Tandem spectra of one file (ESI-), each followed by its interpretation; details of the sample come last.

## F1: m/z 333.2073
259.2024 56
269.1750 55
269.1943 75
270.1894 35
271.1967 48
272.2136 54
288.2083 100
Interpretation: Tentative composition C20H29O4-. It comes off at 1.0 min. Energy setting: 20.

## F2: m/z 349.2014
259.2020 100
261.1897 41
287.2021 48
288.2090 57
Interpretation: Composition C20H29O5-; not identified further. Much of the strong signal is not assigned to this ion. It comes off at 1.0 min. Energy setting: 20.

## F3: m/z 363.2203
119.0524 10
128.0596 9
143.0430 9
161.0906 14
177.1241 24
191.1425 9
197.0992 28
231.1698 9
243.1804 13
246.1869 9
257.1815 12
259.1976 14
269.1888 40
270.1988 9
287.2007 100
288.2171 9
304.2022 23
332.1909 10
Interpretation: Tentative composition C21H31O5-. A better scan would help confirm this. It comes off at 1.0 min. Energy setting: 20.

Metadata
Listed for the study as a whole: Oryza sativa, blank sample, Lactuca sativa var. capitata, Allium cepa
Instrument: Waters Xevo G2 Q-Tof
Run details: organism: Zingiber mioga; tissue: spike inflorescence
Title: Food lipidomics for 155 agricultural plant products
